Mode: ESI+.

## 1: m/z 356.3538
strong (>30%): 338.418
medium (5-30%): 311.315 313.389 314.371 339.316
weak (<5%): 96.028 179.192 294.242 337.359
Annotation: The ion is C22H46NO2+. Some main peaks are unassigned, so the spectrum may be mixed. Retention 23.5 min.

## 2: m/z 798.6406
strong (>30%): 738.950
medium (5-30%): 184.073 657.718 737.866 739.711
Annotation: Tentative composition C46H89NO7P+. Some main peaks are unassigned, so the spectrum may be mixed. Retention 23.1 min.

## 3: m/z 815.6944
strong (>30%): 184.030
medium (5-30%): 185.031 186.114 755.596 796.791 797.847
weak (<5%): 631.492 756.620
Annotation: Tentative composition C47H94N2O6P+. The selected precursor is its M+2 isotope peak. Retention 23.4 min.

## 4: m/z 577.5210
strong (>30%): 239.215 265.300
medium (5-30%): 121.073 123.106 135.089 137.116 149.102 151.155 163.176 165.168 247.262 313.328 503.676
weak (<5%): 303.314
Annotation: The ion is C37H69O4+. A better scan would help confirm this. Some main peaks are unassigned, so the spectrum may be mixed. Retention 23.4 min.

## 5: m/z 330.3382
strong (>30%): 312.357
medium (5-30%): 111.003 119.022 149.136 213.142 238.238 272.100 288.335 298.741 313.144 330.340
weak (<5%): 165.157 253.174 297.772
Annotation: Tentative composition C20H44NO2+. Some main peaks are unassigned, so the spectrum may be mixed. Retention 23.6 min.

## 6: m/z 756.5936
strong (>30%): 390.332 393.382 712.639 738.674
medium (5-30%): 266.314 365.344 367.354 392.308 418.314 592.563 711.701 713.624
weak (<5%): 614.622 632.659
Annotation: Tentative composition C43H83NO7P+. A better scan would help confirm this. Some main peaks are unassigned, so the spectrum may be mixed. Retention 23.3 min.

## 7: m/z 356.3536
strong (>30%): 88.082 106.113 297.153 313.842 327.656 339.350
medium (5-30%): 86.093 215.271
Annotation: Tentative composition C22H46NO2+. Some main peaks are unassigned, so the spectrum may be mixed. Retention 23.2 min.

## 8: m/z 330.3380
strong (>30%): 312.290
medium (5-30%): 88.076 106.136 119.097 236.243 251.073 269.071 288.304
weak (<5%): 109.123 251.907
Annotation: Tentative composition C20H44NO2+. Some main peaks are unassigned, so the spectrum may be mixed. Retention 23.3 min.

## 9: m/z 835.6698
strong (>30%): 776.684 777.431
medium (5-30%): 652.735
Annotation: Tentative composition C47H93N2NaO6P+. A better scan would help confirm this. Retention 23.4 min.

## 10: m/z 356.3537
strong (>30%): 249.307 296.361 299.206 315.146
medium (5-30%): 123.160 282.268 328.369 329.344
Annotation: The ion is C22H46NO2+. Some main peaks are unassigned, so the spectrum may be mixed. Retention 23.4 min.

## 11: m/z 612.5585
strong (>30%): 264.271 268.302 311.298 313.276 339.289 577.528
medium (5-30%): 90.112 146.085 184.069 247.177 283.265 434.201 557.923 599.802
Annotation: The ion is C37H74NO5+. A better scan would help confirm this. Retention 23.5 min.

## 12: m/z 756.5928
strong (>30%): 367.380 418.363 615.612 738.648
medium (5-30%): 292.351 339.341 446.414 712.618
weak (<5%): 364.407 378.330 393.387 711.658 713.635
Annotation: Tentative composition C43H83NO7P+. A better scan would help confirm this. Retention 23.1 min.

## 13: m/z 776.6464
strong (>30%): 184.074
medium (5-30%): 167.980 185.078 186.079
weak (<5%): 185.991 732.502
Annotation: Probably PC O-36:1, C44H88NO7P, as [M+H]+. The selected precursor is its M+2 isotope peak. (p = 0.72). Retention 23.2 min.

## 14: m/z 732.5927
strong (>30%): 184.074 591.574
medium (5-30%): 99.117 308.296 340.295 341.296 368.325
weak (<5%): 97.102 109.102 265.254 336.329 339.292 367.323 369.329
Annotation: Tentative composition C41H83NO7P+. Class: Glycerophospholipids. (p = 0.81). Retention 23.4 min.
Annotated peaks: 97.102 = C7H13+; 99.117 = C7H15+; 109.102 = C8H13+; 184.074 = C5H15NO4P+; 265.254 = C18H33O+; 308.296 = C20H38NO+; 591.574 = C39H75O3+

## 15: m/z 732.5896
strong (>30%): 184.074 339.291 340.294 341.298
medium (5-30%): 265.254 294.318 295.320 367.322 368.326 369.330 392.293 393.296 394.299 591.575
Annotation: Tentative composition C41H83NO7P+. Class: Glycerophospholipids. (p = 0.81). Retention 23.3 min.
Annotated peaks: 184.074 = C5H15NO4P+; 265.254 = C18H33O+; 339.291 = C21H39O3+; 367.322 = C23H43O3+; 392.293 = C20H43NO4P+; 591.575 = C39H75O3+

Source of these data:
Source: Homo sapiens
Acquired on: LTQ Orbitrap Velos
Preparation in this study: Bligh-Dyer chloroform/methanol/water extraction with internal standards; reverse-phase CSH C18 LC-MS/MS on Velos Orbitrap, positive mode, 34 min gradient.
Time: 48 h
Strain: HEK293T
Treatment: viral protein NSP13 plasmid
Material: cells
Dataset: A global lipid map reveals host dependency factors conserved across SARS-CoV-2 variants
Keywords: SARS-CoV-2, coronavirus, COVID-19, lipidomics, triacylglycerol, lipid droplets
